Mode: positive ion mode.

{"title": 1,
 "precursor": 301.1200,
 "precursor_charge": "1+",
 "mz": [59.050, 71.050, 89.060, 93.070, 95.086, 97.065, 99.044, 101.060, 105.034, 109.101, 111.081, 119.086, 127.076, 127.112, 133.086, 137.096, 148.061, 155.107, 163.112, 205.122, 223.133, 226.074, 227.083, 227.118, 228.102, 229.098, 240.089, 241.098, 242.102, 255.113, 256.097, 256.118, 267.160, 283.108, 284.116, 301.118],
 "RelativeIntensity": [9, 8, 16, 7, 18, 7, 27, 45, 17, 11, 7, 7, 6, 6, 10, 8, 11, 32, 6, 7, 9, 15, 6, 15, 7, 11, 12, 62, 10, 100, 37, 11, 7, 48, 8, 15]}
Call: Tentative composition C16H17N2O4+. This scan alone may not settle the call. Eluted at 2.5 min.
Peak formulas, by exact mass: 59.050 = C3H7O+ | 71.050 = C4H7O+ | 93.070 = C7H9+ | 95.086 = C7H11+ | 97.065 = C6H9O+ | 99.044 = C5H7O2+ | 101.060 = C5H9O2+ | 105.034 = C7H5O+ (loss of C9H12N2O3) | 109.101 = C8H13+ (loss of C8H4N2O4) | 111.081 = C7H11O+ (loss of C9H6N2O3) | 119.086 = C9H11+ (loss of C7H6N2O4) | 127.076 = C7H11O2+ (loss of C9H6N2O2) | 137.096 = C9H13O+ (loss of C7H4N2O3) | 148.061 = C5H10NO4+ (loss of C11H7N) | 205.122 = C13H17O2+ (loss of C3N2O2) | 226.074 = C13H10N2O2+• | 227.083 = C13H11N2O2+ (loss of C3H6O2) | 227.118 = C14H15N2O+ (loss of C2H2O3) | 228.102 = C14H14NO2+ (loss of C2H3NO2) | 229.098 = C13H13N2O2+ (loss of C3H4O2) | 240.089 = C14H12N2O2+• | 241.098 = C14H13N2O2+ (loss of C2H4O2) | 255.113 = C15H15N2O2+ (loss of CH2O2) | 256.097 = C15H14NO3+ (loss of CH3NO) | 283.108 = C16H15N2O3+ (loss of H2O) | 301.118 = precursor

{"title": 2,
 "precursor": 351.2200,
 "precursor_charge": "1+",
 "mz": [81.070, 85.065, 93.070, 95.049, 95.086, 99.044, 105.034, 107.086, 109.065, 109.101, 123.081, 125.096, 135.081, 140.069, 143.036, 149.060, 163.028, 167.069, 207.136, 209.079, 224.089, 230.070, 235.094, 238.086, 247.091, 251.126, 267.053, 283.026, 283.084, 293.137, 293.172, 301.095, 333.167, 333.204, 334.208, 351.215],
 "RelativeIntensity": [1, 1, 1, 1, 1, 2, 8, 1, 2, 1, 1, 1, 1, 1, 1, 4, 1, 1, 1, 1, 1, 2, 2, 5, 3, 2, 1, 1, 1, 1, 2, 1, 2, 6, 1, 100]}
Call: Low-mass fragments fit 109.101 C8H13+, 107.086 C8H11+, 95.086 C7H11+, 93.070 C7H9+, 81.070 C6H9+. Formula: undetermined. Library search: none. Eluted at 2.5 min.

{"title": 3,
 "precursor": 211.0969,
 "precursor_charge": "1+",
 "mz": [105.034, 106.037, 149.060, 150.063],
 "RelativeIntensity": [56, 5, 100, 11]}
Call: [M+H]+ of C11H14O4; a weak lead is 2-(2-Hydroxyethoxy)ethyl benzoate, O=C(OCCOCCO)c1ccccc1 or something close to it. Eluted at 2.5 min.
Ranked candidates for C11H14O4 [M+H]+: 2-(2-Hydroxyethoxy)ethyl benzoate, O=C(OCCOCCO)c1ccccc1 0.44 | none of these 0.56
Peak formulas, by exact mass: 105.034 = C7H5O+ (loss of C4H10O3) | 149.060 = C9H9O2+ (loss of C2H6O2)

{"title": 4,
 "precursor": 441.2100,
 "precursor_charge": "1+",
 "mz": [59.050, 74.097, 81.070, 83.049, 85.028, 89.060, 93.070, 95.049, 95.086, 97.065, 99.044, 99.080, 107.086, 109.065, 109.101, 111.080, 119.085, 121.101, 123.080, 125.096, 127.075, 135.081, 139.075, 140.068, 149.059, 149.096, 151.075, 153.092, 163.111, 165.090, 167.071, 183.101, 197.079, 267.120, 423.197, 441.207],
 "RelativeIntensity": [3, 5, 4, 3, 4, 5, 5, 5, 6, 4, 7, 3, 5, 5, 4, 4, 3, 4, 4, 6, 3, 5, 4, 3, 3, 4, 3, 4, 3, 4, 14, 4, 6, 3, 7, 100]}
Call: Tentative composition C24H34NaO4S+. Another ion of the same compound would help confirm this. Eluted at 2.6 min.
Peak formulas, by exact mass: 59.050 = C3H7O+ | 81.070 = C6H9+ | 83.049 = C5H7O+ | 85.028 = C4H5O2+ | 93.070 = C7H9+ | 95.049 = C6H7O+ | 95.086 = C7H11+ | 97.065 = C6H9O+ | 99.044 = C5H7O2+ | 99.080 = C6H11O+ | 107.086 = C8H11+ | 109.065 = C7H9O+ | 109.101 = C8H13+ | 111.080 = C7H11O+ | 119.085 = C9H11+ | 121.101 = C9H13+ | 123.080 = C8H11O+ | 125.096 = C8H13O+ | 127.075 = C7H11O2+ | 135.081 = C9H11O+ | 139.075 = C8H11O2+ | 149.059 = C9H9O2+ | 149.096 = C10H13O+ | 151.075 = C9H11O2+ | 153.092 = C9H13O2+ | 163.111 = C11H15O+ | 165.090 = C10H13O2+ | 167.071 = C9H11O3+ | 183.101 = C10H15O3+ | 197.079 = C8H14NaO4+ | 267.120 = C18H19S+ (loss of C6H15NaO4) | 423.197 = C24H32NaO3S+ (loss of H2O) | 441.207 = precursor

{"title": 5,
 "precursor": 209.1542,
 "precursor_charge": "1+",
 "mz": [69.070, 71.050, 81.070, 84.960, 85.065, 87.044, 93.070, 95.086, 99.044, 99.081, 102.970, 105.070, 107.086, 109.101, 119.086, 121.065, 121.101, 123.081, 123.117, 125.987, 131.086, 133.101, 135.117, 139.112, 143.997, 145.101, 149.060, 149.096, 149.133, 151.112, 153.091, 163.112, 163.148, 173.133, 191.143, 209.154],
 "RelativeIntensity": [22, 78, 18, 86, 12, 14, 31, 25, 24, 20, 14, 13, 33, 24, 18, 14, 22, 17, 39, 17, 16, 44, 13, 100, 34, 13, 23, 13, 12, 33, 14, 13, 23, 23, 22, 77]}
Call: Ion C13H21O2+, likely [M+H]+ of C13H20O2; structure open. Eluted at 2.8 min.
Peak formulas, by exact mass: 69.070 = C5H9+ (loss of C8H12O2) | 71.050 = C4H7O+ (loss of C9H14O) | 81.070 = C6H9+ (loss of C7H12O2) | 85.065 = C5H9O+ (loss of C8H12O) | 87.044 = C4H7O2+ (loss of C9H14) | 93.070 = C7H9+ (loss of C6H12O2) | 95.086 = C7H11+ (loss of C6H10O2) | 99.044 = C5H7O2+ (loss of C8H14) | 99.081 = C6H11O+ (loss of C7H10O) | 105.070 = C8H9+ (loss of C5H12O2) | 107.086 = C8H11+ (loss of C5H10O2) | 109.101 = C8H13+ (loss of C5H8O2) | 119.086 = C9H11+ (loss of C4H10O2) | 121.065 = C8H9O+ (loss of C5H12O) | 121.101 = C9H13+ (loss of C4H8O2) | 123.081 = C8H11O+ (loss of C5H10O) | 123.117 = C9H15+ (loss of C4H6O2) | 131.086 = C10H11+ (loss of C3H10O2) | 133.101 = C10H13+ (loss of C3H8O2) | 135.117 = C10H15+ (loss of C3H6O2) | 139.112 = C9H15O+ (loss of C4H6O) | 145.101 = C11H13+ (loss of C2H8O2) | 149.096 = C10H13O+ (loss of C3H8O) | 149.133 = C11H17+ (loss of C2H4O2) | 151.112 = C10H15O+ (loss of C3H6O) | 153.091 = C9H13O2+ (loss of C4H8) | 163.112 = C11H15O+ (loss of C2H6O) | 163.148 = C12H19+ (loss of CH2O2) | 173.133 = C13H17+ (loss of 2 H2O) | 191.143 = C13H19O+ (loss of H2O) | 209.154 = precursor

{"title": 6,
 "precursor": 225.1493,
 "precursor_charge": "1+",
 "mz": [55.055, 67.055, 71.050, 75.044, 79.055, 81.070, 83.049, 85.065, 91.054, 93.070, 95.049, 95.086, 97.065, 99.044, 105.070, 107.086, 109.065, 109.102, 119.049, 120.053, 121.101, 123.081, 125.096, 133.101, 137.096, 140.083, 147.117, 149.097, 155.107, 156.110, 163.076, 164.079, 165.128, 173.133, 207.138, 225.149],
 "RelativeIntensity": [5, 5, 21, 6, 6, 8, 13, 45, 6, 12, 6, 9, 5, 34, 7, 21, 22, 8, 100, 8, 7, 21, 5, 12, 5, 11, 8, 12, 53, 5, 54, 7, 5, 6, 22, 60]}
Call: Ion C13H21O3+, likely [M+H]+ of C13H20O3; structure open. Eluted at 2.8 min.
Peak formulas, by exact mass: 55.055 = C4H7+ (loss of C9H14O3) | 67.055 = C5H7+ (loss of C8H14O3) | 71.050 = C4H7O+ (loss of C9H14O2) | 75.044 = C3H7O2+ (loss of C10H14O) | 79.055 = C6H7+ (loss of C7H14O3) | 81.070 = C6H9+ (loss of C7H12O3) | 83.049 = C5H7O+ (loss of C8H14O2) | 85.065 = C5H9O+ (loss of C8H12O2) | 91.054 = C7H7+ (loss of C6H14O3) | 93.070 = C7H9+ (loss of C6H12O3) | 95.049 = C6H7O+ (loss of C7H14O2) | 95.086 = C7H11+ (loss of C6H10O3) | 97.065 = C6H9O+ (loss of C7H12O2) | 99.044 = C5H7O2+ (loss of C8H14O) | 105.070 = C8H9+ (loss of C5H12O3) | 107.086 = C8H11+ (loss of C5H10O3) | 109.065 = C7H9O+ (loss of C6H12O2) | 109.102 = C8H13+ (loss of C5H8O3) | 119.049 = C8H7O+ (loss of C5H14O2) | 121.101 = C9H13+ (loss of C4H8O3) | 123.081 = C8H11O+ (loss of C5H10O2) | 125.096 = C8H13O+ (loss of C5H8O2) | 133.101 = C10H13+ (loss of C3H8O3) | 137.096 = C9H13O+ (loss of C4H8O2) | 147.117 = C11H15+ (loss of C2H6O3) | 149.097 = C10H13O+ (loss of C3H8O2) | 155.107 = C9H15O2+ (loss of C4H6O) | 163.076 = C10H11O2+ (loss of C3H10O) | 165.128 = C11H17O+ (loss of C2H4O2) | 207.138 = C13H19O2+ (loss of H2O) | 225.149 = precursor

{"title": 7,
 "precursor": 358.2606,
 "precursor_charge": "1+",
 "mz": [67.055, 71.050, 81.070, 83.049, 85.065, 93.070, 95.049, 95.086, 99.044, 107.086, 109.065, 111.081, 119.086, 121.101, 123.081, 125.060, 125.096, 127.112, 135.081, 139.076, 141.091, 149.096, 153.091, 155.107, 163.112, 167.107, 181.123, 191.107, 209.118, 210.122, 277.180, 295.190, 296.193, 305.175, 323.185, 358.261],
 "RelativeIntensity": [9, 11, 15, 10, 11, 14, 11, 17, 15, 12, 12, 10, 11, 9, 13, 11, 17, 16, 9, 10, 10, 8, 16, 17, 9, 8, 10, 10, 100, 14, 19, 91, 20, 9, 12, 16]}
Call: Tentative composition C19H36NO5+. This scan alone may not settle the call. Eluted at 2.8 min.
Peak formulas, by exact mass: 67.055 = C5H7+ | 71.050 = C4H7O+ | 81.070 = C6H9+ | 83.049 = C5H7O+ | 85.065 = C5H9O+ | 93.070 = C7H9+ | 95.049 = C6H7O+ | 95.086 = C7H11+ | 99.044 = C5H7O2+ | 107.086 = C8H11+ | 109.065 = C7H9O+ | 111.081 = C7H11O+ | 119.086 = C9H11+ | 121.101 = C9H13+ | 123.081 = C8H11O+ | 125.060 = C7H9O2+ | 125.096 = C8H13O+ | 127.112 = C8H15O+ | 135.081 = C9H11O+ | 139.076 = C8H11O2+ | 141.091 = C8H13O2+ | 149.096 = C10H13O+ | 153.091 = C9H13O2+ | 155.107 = C9H15O2+ | 163.112 = C11H15O+ (loss of C8H21NO4) | 167.107 = C10H15O2+ (loss of C9H21NO3) | 181.123 = C11H17O2+ (loss of C8H19NO3) | 191.107 = C12H15O2+ (loss of C7H21NO3) | 277.180 = C17H25O3+ (loss of C2H11NO2) | 295.190 = C17H27O4+ (loss of C2H9NO) | 358.261 = precursor

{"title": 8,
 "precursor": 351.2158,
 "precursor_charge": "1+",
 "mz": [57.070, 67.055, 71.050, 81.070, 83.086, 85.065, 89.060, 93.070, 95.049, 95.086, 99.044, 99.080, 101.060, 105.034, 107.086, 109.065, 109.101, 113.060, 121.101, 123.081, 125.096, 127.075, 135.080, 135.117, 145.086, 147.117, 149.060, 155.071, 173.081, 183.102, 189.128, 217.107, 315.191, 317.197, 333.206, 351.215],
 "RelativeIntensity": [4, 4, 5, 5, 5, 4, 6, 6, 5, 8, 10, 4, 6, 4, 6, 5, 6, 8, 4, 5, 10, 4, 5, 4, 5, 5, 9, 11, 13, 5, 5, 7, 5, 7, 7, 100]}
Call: Ion C20H31O5+, likely [M+H]+ of C20H30O5; structure open. Eluted at 3.0 min.
Peak formulas, by exact mass: 57.070 = C4H9+ | 67.055 = C5H7+ | 71.050 = C4H7O+ | 81.070 = C6H9+ | 83.086 = C6H11+ | 85.065 = C5H9O+ | 93.070 = C7H9+ | 95.049 = C6H7O+ | 95.086 = C7H11+ | 99.044 = C5H7O2+ | 99.080 = C6H11O+ | 101.060 = C5H9O2+ | 105.034 = C7H5O+ | 107.086 = C8H11+ | 109.065 = C7H9O+ | 109.101 = C8H13+ | 113.060 = C6H9O2+ | 121.101 = C9H13+ | 123.081 = C8H11O+ | 125.096 = C8H13O+ | 127.075 = C7H11O2+ | 135.080 = C9H11O+ | 135.117 = C10H15+ | 145.086 = C7H13O3+ | 147.117 = C11H15+ | 149.060 = C9H9O2+ | 155.071 = C8H11O3+ (loss of C12H20O2) | 173.081 = C8H13O4+ (loss of C12H18O) | 183.102 = C10H15O3+ (loss of C10H16O2) | 189.128 = C13H17O+ (loss of C7H14O4) | 217.107 = C10H17O5+ (loss of C10H14) | 333.206 = C20H29O4+ (loss of H2O) | 351.215 = precursor

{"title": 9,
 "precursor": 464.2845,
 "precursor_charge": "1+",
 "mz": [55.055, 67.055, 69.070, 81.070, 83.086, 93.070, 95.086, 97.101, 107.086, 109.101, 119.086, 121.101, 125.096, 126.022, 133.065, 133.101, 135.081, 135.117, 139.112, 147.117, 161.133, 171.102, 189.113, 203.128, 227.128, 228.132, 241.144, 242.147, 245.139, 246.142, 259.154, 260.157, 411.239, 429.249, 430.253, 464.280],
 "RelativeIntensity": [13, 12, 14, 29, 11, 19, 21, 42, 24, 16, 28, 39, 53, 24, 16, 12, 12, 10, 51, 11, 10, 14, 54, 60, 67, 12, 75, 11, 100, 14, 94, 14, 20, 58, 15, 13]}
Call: Tentative composition C22H42NO9+. Eluted at 3.2 min.
Peak formulas, by exact mass: 55.055 = C4H7+ | 67.055 = C5H7+ | 69.070 = C5H9+ | 81.070 = C6H9+ | 83.086 = C6H11+ | 93.070 = C7H9+ | 95.086 = C7H11+ | 97.101 = C7H13+ | 107.086 = C8H11+ | 109.101 = C8H13+ | 119.086 = C9H11+ | 121.101 = C9H13+ | 125.096 = C8H13O+ | 133.065 = C9H9O+ | 133.101 = C10H13+ | 135.081 = C9H11O+ | 135.117 = C10H15+ | 139.112 = C9H15O+ | 147.117 = C11H15+ | 161.133 = C12H17+ | 171.102 = C9H15O3+ | 189.113 = C9H17O4+ | 203.128 = C10H19O4+ | 227.128 = C12H19O4+ | 241.144 = C13H21O4+ | 245.139 = C12H21O5+ | 259.154 = C13H23O5+ | 411.239 = C22H35O7+ (loss of 2 H2O + NH3) | 429.249 = C22H37O8+ (loss of H2O + NH3)

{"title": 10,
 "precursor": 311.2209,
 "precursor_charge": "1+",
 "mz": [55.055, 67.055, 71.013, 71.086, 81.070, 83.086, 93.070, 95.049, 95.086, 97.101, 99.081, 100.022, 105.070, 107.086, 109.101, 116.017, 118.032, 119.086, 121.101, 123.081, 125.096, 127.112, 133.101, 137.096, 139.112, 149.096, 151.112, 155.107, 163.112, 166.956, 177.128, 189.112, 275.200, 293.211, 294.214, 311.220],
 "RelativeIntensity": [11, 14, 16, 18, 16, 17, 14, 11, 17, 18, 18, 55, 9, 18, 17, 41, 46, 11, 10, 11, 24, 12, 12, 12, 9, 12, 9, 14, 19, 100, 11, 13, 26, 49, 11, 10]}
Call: Tentative composition C18H31O4+. Eluted at 3.2 min.
Peak formulas, by exact mass: 55.055 = C4H7+ | 67.055 = C5H7+ | 71.013 = C3H3O2+ | 71.086 = C5H11+ | 81.070 = C6H9+ | 83.086 = C6H11+ | 93.070 = C7H9+ | 95.049 = C6H7O+ | 95.086 = C7H11+ | 97.101 = C7H13+ | 99.081 = C6H11O+ | 105.070 = C8H9+ | 107.086 = C8H11+ | 109.101 = C8H13+ | 119.086 = C9H11+ (loss of C9H20O4) | 121.101 = C9H13+ (loss of C9H18O4) | 123.081 = C8H11O+ (loss of C10H20O3) | 125.096 = C8H13O+ (loss of C10H18O3) | 127.112 = C8H15O+ (loss of C10H16O3) | 133.101 = C10H13+ (loss of C8H18O4) | 137.096 = C9H13O+ (loss of C9H18O3) | 139.112 = C9H15O+ (loss of C9H16O3) | 149.096 = C10H13O+ (loss of C8H18O3) | 151.112 = C10H15O+ (loss of C8H16O3) | 155.107 = C9H15O2+ (loss of C9H16O2) | 163.112 = C11H15O+ (loss of C7H16O3) | 177.128 = C12H17O+ (loss of C6H14O3) | 189.112 = C9H17O4+ (loss of C9H14) | 275.200 = C18H27O2+ (loss of 2 H2O) | 293.211 = C18H29O3+ (loss of H2O) | 311.220 = precursor

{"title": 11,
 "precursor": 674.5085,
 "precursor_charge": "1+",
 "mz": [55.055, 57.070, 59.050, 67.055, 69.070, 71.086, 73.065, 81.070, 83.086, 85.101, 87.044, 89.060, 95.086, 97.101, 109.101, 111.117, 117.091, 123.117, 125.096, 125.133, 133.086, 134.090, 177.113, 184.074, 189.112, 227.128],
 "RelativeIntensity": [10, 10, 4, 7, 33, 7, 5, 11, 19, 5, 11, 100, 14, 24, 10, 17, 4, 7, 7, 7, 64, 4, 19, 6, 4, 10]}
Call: [M+NH4]+ of C33H68O12; a weak lead is CCCCCCCCCCCOCCOCCOCCOCCOCCOCCOCCOCCOCCOCCOCCO or something close to it. Eluted at 3.5 min.
Peak formulas, by exact mass: 55.055 = C4H7+ | 57.070 = C4H9+ | 59.050 = C3H7O+ | 67.055 = C5H7+ | 69.070 = C5H9+ | 71.086 = C5H11+ | 73.065 = C4H9O+ | 81.070 = C6H9+ | 83.086 = C6H11+ | 85.101 = C6H13+ | 87.044 = C4H7O2+ | 89.060 = C4H9O2+ | 95.086 = C7H11+ | 97.101 = C7H13+ | 109.101 = C8H13+ | 111.117 = C8H15+ | 117.091 = C6H13O2+ | 123.117 = C9H15+ | 125.096 = C8H13O+ | 125.133 = C9H17+ | 133.086 = C6H13O3+ | 177.113 = C8H17O4+ | 189.112 = C9H17O4+ | 227.128 = C12H19O4+

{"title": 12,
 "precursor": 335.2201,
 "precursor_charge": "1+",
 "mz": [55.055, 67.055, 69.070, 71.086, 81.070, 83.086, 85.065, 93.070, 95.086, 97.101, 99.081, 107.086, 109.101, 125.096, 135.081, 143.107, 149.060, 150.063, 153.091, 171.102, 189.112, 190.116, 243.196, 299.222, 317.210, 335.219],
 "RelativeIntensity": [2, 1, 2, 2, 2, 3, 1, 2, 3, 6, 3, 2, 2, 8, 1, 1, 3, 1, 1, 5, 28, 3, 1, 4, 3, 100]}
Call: Candidate ion formulas, none certain: C20H31O4+ 0.78; C18H32NaO4+ 0.15. Under C20H31O4+: main product ions: 317.210 C20H29O3+, 243.196 C14H27O3+, 189.112 C9H17O4+, 171.102 C9H15O3+, 153.091 C9H13O2+, 149.060 C9H9O2+, 143.107 C8H15O2+, 135.081 C9H11O+, 125.096 C8H13O+, 109.101 C8H13+, 107.086 C8H11+, 99.081 C6H11O+, 97.101 C7H13+, 95.086 C7H11+, 93.070 C7H9+, 85.065 C5H9O+, 83.086 C6H11+, 81.070 C6H9+, 71.086 C5H11+, 69.070 C5H9+, 67.055 C5H7+, 55.055 C4H7+. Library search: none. Eluted at 3.5 min.

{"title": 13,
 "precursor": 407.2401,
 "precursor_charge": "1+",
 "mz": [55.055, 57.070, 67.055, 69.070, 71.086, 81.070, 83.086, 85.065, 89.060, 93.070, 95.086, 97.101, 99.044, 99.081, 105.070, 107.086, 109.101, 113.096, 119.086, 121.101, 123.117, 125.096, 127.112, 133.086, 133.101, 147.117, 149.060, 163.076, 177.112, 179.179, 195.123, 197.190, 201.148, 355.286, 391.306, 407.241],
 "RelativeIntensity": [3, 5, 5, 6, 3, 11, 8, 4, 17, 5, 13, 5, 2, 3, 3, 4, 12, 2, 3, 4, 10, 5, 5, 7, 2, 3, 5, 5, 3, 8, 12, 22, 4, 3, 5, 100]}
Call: Tentative composition C21H36NaO6+. Eluted at 3.6 min.
Peak formulas, by exact mass: 55.055 = C4H7+ | 57.070 = C4H9+ | 67.055 = C5H7+ | 69.070 = C5H9+ | 71.086 = C5H11+ | 81.070 = C6H9+ | 83.086 = C6H11+ | 85.065 = C5H9O+ | 93.070 = C7H9+ | 95.086 = C7H11+ | 97.101 = C7H13+ | 99.044 = C5H7O2+ | 99.081 = C6H11O+ | 105.070 = C8H9+ | 107.086 = C8H11+ | 109.101 = C8H13+ | 113.096 = C7H13O+ | 119.086 = C9H11+ | 121.101 = C9H13+ | 123.117 = C9H15+ | 125.096 = C8H13O+ | 127.112 = C8H15O+ | 133.101 = C10H13+ | 147.117 = C11H15+ | 149.060 = C9H9O2+ | 163.076 = C10H11O2+ | 179.179 = C13H23+ | 195.123 = C8H19O5+ | 197.190 = C13H25O+ | 201.148 = C11H21O3+ | 407.241 = precursor

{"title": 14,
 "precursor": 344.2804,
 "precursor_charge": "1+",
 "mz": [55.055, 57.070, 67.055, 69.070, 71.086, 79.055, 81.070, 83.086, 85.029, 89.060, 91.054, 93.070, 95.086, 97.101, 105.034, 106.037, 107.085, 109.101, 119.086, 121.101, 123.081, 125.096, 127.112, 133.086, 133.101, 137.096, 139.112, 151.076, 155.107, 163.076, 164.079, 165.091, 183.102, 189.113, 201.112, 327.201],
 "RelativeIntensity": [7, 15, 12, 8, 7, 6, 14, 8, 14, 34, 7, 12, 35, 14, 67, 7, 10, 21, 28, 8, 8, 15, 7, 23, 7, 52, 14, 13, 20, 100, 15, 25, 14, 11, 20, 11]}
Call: Tentative composition C19H38NO4+. Eluted at 3.8 min.
Peak formulas, by exact mass: 55.055 = C4H7+ | 57.070 = C4H9+ | 67.055 = C5H7+ | 69.070 = C5H9+ | 71.086 = C5H11+ | 79.055 = C6H7+ | 81.070 = C6H9+ | 83.086 = C6H11+ | 85.029 = C4H5O2+ | 91.054 = C7H7+ | 93.070 = C7H9+ | 95.086 = C7H11+ | 97.101 = C7H13+ | 105.034 = C7H5O+ | 107.085 = C8H11+ | 109.101 = C8H13+ | 119.086 = C9H11+ | 121.101 = C9H13+ | 123.081 = C8H11O+ | 125.096 = C8H13O+ | 127.112 = C8H15O+ | 133.101 = C10H13+ | 137.096 = C9H13O+ | 139.112 = C9H15O+ | 151.076 = C9H11O2+ (loss of C10H27NO2) | 155.107 = C9H15O2+ (loss of C10H23NO2) | 163.076 = C10H11O2+ (loss of C9H27NO2) | 165.091 = C10H13O2+ (loss of C9H25NO2) | 183.102 = C10H15O3+ (loss of C9H23NO) | 189.113 = C9H17O4+ (loss of C10H21N) | 201.112 = C10H17O4+ (loss of C9H21N)

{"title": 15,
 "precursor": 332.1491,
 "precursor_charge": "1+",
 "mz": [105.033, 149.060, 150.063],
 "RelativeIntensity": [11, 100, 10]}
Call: Tentatively Diethylene glycol dibenzoate, O=C(OCCOCCOC(=O)c1ccccc1)c1ccccc1 (C18H18O5, [M+NH4]+). Likely class: Benzene and substituted derivatives. Eluted at 3.8 min.
Ranked candidates for C18H18O5 [M+NH4]+: Diethylene glycol dibenzoate, O=C(OCCOCCOC(=O)c1ccccc1)c1ccccc1 0.70 | none of these 0.30
Peak formulas, by exact mass: 105.033 = C7H5O+ | 149.060 = C9H9O2+ (loss of C9H13NO3)

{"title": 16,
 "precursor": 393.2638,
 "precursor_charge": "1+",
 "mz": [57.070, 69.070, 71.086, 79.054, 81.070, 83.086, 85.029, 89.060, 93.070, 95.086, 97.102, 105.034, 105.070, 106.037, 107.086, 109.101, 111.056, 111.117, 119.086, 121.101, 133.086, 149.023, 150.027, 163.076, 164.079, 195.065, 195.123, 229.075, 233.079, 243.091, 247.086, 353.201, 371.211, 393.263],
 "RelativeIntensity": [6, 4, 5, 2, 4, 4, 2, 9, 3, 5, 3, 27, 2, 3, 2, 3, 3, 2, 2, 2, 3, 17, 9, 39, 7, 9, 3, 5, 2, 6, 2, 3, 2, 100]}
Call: Tentative composition C21H38NaO5+. This scan alone may not settle the call. Eluted at 3.9 min.
Peak formulas, by exact mass: 57.070 = C4H9+ | 69.070 = C5H9+ | 71.086 = C5H11+ | 79.054 = C6H7+ | 81.070 = C6H9+ | 83.086 = C6H11+ | 85.029 = C4H5O2+ | 93.070 = C7H9+ | 95.086 = C7H11+ | 97.102 = C7H13+ | 105.034 = C7H5O+ | 105.070 = C8H9+ | 107.086 = C8H11+ | 109.101 = C8H13+ | 111.117 = C8H15+ | 119.086 = C9H11+ | 121.101 = C9H13+ | 163.076 = C10H11O2+ | 195.123 = C8H19O5+ (loss of C13H19Na) | 393.263 = precursor

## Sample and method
Organism: Homo sapiens
MS platform: Q Exactive
Study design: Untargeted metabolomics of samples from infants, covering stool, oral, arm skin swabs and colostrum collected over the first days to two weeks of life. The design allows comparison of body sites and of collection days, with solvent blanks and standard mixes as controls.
Run details: material: feces; method: C18 reverse phase, positive ESI, Q Exactive; time: day 7; extract: ethanol-water (9:1)
Keywords: SEED, untargeted metabolomics, fecal
